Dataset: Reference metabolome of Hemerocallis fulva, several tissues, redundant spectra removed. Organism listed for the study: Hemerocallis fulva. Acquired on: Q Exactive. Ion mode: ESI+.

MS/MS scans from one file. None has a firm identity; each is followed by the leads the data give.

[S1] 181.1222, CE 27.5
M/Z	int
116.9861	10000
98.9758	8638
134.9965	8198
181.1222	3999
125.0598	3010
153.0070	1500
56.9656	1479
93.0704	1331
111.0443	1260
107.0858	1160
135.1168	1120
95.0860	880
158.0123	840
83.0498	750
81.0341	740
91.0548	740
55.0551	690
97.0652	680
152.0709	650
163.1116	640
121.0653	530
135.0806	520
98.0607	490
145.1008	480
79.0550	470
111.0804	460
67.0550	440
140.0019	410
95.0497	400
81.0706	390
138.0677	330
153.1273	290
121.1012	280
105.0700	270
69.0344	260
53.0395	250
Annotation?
Likely formula C11H16O2 ([M+H]+, ion C11H17O2+). Much of the strong signal is not assigned to this ion.

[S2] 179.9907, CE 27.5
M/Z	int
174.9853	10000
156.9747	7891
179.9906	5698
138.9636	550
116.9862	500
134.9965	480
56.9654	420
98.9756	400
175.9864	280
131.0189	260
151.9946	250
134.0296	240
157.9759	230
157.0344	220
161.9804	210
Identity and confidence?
Likely inorganic or metal-containing ion. Estimated probability 0.80.

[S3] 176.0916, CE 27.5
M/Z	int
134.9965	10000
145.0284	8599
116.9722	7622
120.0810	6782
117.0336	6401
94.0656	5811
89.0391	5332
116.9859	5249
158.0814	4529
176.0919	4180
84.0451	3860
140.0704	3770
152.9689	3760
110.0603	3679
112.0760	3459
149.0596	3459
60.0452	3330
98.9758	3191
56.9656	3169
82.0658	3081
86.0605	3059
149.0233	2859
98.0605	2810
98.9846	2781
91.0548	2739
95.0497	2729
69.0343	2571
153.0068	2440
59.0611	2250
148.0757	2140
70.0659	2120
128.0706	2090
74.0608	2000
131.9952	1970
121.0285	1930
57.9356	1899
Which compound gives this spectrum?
Likely formula C7H13NO4 ([M+H]+, ion C7H14NO4+).

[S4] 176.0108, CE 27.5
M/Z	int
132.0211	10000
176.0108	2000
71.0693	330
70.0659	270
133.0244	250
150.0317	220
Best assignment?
Ranked ion formulas (unconfirmed): C6H7ClNO3+ 0.38. Precursor loses CO2 to 132.0211.

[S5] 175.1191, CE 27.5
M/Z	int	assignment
70.0659	10000	C4H8N+
60.0564	3940
116.0708	3120	C5H10NO2+
175.1189	2549	C6H15N4O2+ precursor
130.0975	1390	C5H12N3O+
158.0924	860	C6H12N3O2+
112.0872	480	C5H10N3+
72.0815	470	C4H10N+
84.0813	240
Which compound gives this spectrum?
Tentatively Arginine, NC(N)=NCCCC(N)C(=O)O (C6H14N4O2, [M+H]+). Class: Carboxylic acids and derivatives. Estimated probability 0.70.
Structure candidates for C6H14N4O2 [M+H]+, most likely first: Arginine, NC(N)=NCCCC(N)C(=O)O (70%); something else (30%)

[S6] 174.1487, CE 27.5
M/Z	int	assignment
174.1488	10000	C9H20NO2+ precursor
118.0864	8252	C5H12NO2+
62.0244	5879	CH4NO2+
57.0707	4099	C4H9+
88.0398	470	C3H6NO2+
90.0554	180
Annotation?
Likely formula C9H19NO2 ([M+H]+, ion C9H20NO2+). Estimated probability 0.89.

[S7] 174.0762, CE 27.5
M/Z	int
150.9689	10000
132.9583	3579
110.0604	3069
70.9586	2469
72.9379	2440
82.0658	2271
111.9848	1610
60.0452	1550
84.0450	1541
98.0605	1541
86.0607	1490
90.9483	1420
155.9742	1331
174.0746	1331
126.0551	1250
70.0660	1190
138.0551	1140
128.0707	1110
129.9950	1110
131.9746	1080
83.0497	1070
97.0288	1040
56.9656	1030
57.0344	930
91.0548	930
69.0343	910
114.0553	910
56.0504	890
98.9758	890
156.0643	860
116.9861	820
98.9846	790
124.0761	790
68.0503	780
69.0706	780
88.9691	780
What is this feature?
Tentative composition C7H12NO4+. Much of the strong signal is not assigned to this ion.

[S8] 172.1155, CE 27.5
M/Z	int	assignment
57.0708	10000	C4H9+
59.9911	3760	CH2NS+
83.0498	1830
55.0551	1470	C4H7+
116.0531	1470	C5H10NS+
129.0546	1340
101.0601	1290
155.0703	1290
88.1127	1050	C5H14N+
56.9657	1030
149.9406	1020
90.9037	970
111.0444	940
85.0291	930
72.9378	670
167.9720	470
90.9483	460
108.9586	400
89.9069	390
59.0499	380
71.0864	370
119.0181	360
172.1121	340
131.0857	330
81.0342	310
84.0450	290
116.9862	280
57.0344	270
72.0452	270
128.0233	260
67.0549	250
149.9606	250
167.9507	250
91.0547	230
134.9967	210
145.0650	210
What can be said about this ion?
Tentative composition C9H18NS+. This spectrum alone may not be enough to confirm it. Estimated probability 0.76.

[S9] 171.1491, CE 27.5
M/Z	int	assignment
84.0450	10000	C4H6NO+
88.1126	4939	C5H14N+
71.0863	1930	C5H11+
56.0503	1110	C3H6N+
171.1490	610	C9H19N2O+ precursor
72.0452	480	C3H6NO+
86.0970	460	C5H12N+
89.0715	320
69.0707	300
56.9656	280
83.0609	240
55.0551	230
154.1225	200
What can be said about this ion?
Likely formula C9H18N2O ([M+H]+, ion C9H19N2O+). Estimated probability 0.84.

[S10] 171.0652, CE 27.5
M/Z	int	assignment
139.0389	10000	C7H7O3+
111.0444	9888	C6H7O2+
65.0394	2681	C5H5+
83.0498	1250	C5H7O+
68.9979	880	C3HO2+
121.0399	660
72.0452	640
171.0654	630	C8H11O4+ precursor
56.9656	540
86.0970	530
55.0551	500	C4H7+
165.9794	470
81.0341	450	C5H5O+
147.9690	450
89.0715	430
93.0339	390
72.9379	350
55.0187	340
157.0132	330
69.0342	290
67.0550	280
140.0422	270
146.9961	250
72.0815	220
83.0863	200
Annotation?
Likely formula C8H10O4 ([M+H]+, ion C8H11O4+). Estimated probability 0.90.

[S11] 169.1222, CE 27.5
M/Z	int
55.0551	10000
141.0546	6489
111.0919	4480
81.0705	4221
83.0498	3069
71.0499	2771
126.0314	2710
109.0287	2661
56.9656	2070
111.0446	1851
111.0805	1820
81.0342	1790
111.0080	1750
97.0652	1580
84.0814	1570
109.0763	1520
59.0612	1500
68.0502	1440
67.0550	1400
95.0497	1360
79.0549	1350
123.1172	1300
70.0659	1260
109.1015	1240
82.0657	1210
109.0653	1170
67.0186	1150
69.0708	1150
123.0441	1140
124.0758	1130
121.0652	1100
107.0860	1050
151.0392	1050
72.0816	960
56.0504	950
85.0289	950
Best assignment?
Precursor loses CH2O2 to 123.1172, C2H4O2 to 109.1015. Low-mass fragments fit 124.0758 C7H10NO+, 123.1172 C9H15+, 111.0919 C6H11N2+, 111.0805 C7H11O+, 111.0446 C6H7O2+, 109.1015 C8H13+, 109.0763 C6H9N2+, 109.0653 C7H9O+, 107.0860 C8H11+, 97.0652 C6H9O+, 85.0289 C4H5O2+.

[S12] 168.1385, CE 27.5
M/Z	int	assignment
81.0706	10000	C6H9+
107.0859	6680	C8H11+
69.0707	3860	C5H9+
123.1171	3850	C9H15+
67.0551	3491	C5H7+
141.0547	3401
109.0764	3140
151.1122	3000	C10H15O+
109.1015	2930	C8H13+
93.0705	2490	C7H9+
94.0657	2410	C6H8N+
95.0496	2250	C6H7O+
109.0289	2140
133.1013	2050	C10H13+
109.0653	2040	C7H9O+
55.0551	1960	C4H7+
79.0549	1940	C6H7+
105.0703	1890	C8H9+
111.0922	1740
70.0659	1680	C4H8N+
140.0707	1580
95.0861	1520	C7H11+
126.0313	1470
56.9657	1340
97.0767	1281
123.0444	1270
81.0342	1260	C5H5O+
151.0393	1240
91.0549	1220	C7H7+
111.0446	1220
84.0816	1090	C5H10N+
83.0610	1050
68.0503	1040	C4H6N+
168.1377	1030	C10H18NO+ precursor
112.0760	1020	C6H10NO+
80.0502	980	C5H6N+
Which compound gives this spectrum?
Tentative composition C10H18NO+. Estimated probability 0.88.

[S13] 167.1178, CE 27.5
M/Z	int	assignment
82.0294	10000	C4H4NO+
86.0970	8149	C5H12N+
122.0966	5771	C8H12N+
70.0659	5562	C4H8N+
85.0892	3181
69.0706	2720	C5H9+
139.1229	2290	C8H15N2+
107.0858	1610	C8H11+
124.0759	1570	C7H10NO+
84.0814	1541	C5H10N+
167.1179	1490	C9H15N2O+ precursor
150.0913	1310	C9H12NO+
99.0557	1150	C4H7N2O+
82.0657	1080	C5H8N+
107.0735	1060	C7H9N+•
55.0187	850	C3H3O+
94.0656	650	C6H8N+
56.0503	610	C3H6N+
79.0549	550	C6H7+
111.0555	550	C5H7N2O+
84.0450	540	C4H6NO+
71.0611	530	C3H7N2+
105.0703	530	C8H9+
96.0812	490	C6H10N+
54.0347	470	C3H4N+
83.0610	460	C4H7N2+
95.0860	460	C7H11+
72.0816	370
110.0605	360
67.0550	330
83.0372	310
150.1027	300
58.0660	280
109.0766	280
55.0551	260
91.0546	250
Annotation?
Likely formula C9H14N2O ([M+H]+, ion C9H15N2O+). Estimated probability 0.83.
Structure candidates for C9H14N2O [M+H]+, most likely first: 2,2-dimethyl-N-(1,3-oxazol-5-ylmethyl)cyclopropan-1-amine, CC1(C)CC1NCc1cnco1 (13%); something else (87%)

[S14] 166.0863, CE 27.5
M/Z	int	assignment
80.0501	10000	C5H6N+
120.0810	7920	C8H10N+
87.0446	6392	C4H7O2+
166.0860	3679	C9H12NO2+ precursor
138.0914	2930	C8H12NO+
110.0604	1740	C6H8NO+
120.0201	1340	C7H4O2+•
106.0656	1290	C7H8N+
93.0704	1220	C7H9+
103.0546	1090	C8H7+
79.0549	1010	C6H7+
82.0657	1000	C5H8N+
56.9656	930
124.0872	890
143.0364	870
67.0551	860	C5H7+
138.0305	850
142.9671	850
149.0595	820	C9H9O2+
91.0547	790	C7H7+
109.0764	790
148.0754	780	C9H10NO+
55.0551	770	C4H7+
121.0651	690	C8H9O+
98.0606	660	C5H8NO+
95.0498	630	C6H7O+
123.0442	590	C7H7O2+
83.0499	550	C5H7O+
107.0858	550	C8H11+
95.0861	540	C7H11+
121.0167	540
68.0503	520	C4H6N+
94.0657	520	C6H8N+
69.0343	500	C4H5O+
150.1026	500
70.0658	490	C4H8N+
Best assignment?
Likely formula C9H11NO2 ([M+H]+, ion C9H12NO2+). Estimated probability 0.70.

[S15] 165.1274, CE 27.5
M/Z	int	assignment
147.1168	10000	C11H15+
165.1275	8242	C11H17O+ precursor
81.0705	7910	C6H9+
105.0702	6982	C8H9+
121.1014	6162	C9H13+
119.0857	5942	C9H11+
119.0192	5859
91.0548	4180	C7H7+
93.0704	4121	C7H9+
67.0550	4009	C5H7+
79.0549	3860	C6H7+
142.0349	3469
95.0860	2419	C7H11+
137.0295	2410
107.0860	2330	C8H11+
160.0454	1650
109.0652	1429	C7H9O+
95.0496	1281	C6H7O+
143.0540	1110
83.0498	960	C5H7O+
123.0806	910	C8H11O+
123.1172	910	C9H15+
55.0551	860	C4H7+
97.0653	860	C6H9O+
101.0087	860
69.0707	840	C5H9+
56.9656	750
109.1016	700	C8H13+
57.0343	620	C3H5O+
85.0653	610	C5H9O+
137.0958	590	C9H13O+
55.0186	430	C3H3O+
142.9668	420
148.1201	380
69.0343	360
120.0808	320
Annotation?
Likely formula C11H16O ([M+H]+, ion C11H17O+). Class: Organooxygen compounds. Estimated probability 0.80.
Structure candidates for C11H16O [M+H]+, most likely first: bicyclo[5.3.1]undec-7-en-2-one, O=C1CCCCC2=CCCC1C2 (10%); something else (90%)

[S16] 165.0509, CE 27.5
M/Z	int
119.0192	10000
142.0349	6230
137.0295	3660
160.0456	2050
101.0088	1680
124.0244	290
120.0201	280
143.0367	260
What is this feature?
Probably not a sample metabolite as such: magnesium adduct ion, MgC6H9N2O2+. Estimated probability 0.76.
